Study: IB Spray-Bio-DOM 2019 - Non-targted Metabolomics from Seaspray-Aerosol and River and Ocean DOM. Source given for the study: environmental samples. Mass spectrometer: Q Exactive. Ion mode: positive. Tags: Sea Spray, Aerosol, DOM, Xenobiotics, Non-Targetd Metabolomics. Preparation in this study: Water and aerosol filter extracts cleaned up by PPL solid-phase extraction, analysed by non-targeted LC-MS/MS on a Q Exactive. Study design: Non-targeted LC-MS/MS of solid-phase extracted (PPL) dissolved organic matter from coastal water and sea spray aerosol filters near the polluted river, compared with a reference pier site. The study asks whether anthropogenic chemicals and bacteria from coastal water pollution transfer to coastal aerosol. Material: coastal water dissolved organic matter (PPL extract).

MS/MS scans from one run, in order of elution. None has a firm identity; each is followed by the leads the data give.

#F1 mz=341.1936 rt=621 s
strong (>30%): 99.0805 [C6H11O+] 155.1432 [C10H19O+ (loss of C6H11NaO5)] 156.1466 341.1941 [C16H30NaO6+ precursor]
medium (5-30%): 81.0701 [C6H9+] 85.0650 [C5H9O+] 95.0856 [C7H11+] 100.0838 186.2217 187.2253
Assignment: Tentative composition C16H30NaO6+. This ion alone may not settle the call.

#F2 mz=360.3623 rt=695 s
strong (>30%): 91.0544 [C7H7+] 119.0856 [C9H11+] 360.3630 [C25H46N+ precursor]
medium (5-30%): 268.3000 [C18H38N+ (loss of C7H8)]
weak (<5%): 240.2689 [C16H34N+ (loss of C9H12)]
Assignment: Tentatively (4-ethylphenyl)methyl-dimethyl-tetradecylazanium, CCCCCCCCCCCCCC[N+](C)(C)Cc1ccc(CC)cc1 or a related isomer (C25H46N, [M]+).
Candidates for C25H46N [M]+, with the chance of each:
(4-ethylphenyl)methyl-dimethyl-tetradecylazanium, CCCCCCCCCCCCCC[N+](C)(C)Cc1ccc(CC)cc1, p=0.30
Cetalkonium, CCCCCCCCCCCCCCCC[N+](C)(C)Cc1ccccc1, p=0.13
none of these, p=0.57

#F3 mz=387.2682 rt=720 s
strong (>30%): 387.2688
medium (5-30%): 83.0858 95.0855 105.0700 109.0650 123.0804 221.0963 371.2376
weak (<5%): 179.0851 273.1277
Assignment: Tentative formulas, best first: C28H35O+ (score 0.77, explains 86%). Assuming C28H35O+: assigned ions: 371.2376 C27H31O+, 273.1277 C20H17O+, 221.0963 C16H13O+, 179.0851 C14H11+, 123.0804 C8H11O+, 109.0650 C7H9O+, 105.0700 C8H9+, 95.0855 C7H11+, 83.0858 C6H11+.

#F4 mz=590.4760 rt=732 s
strong (>30%): 590.4768 [C34H65NNaO5+ precursor]
medium (5-30%): 104.1072 [C5H14NO+] 132.1019 [C6H14NO2+] 348.2516 [C19H35NNaO3+]
weak (<5%): 86.0967 [C5H12N+] 123.0809 [C8H11O+] 419.7589 544.3841 561.7286
Assignment: Tentative composition C34H65NNaO5+. This ion alone may not settle the call.
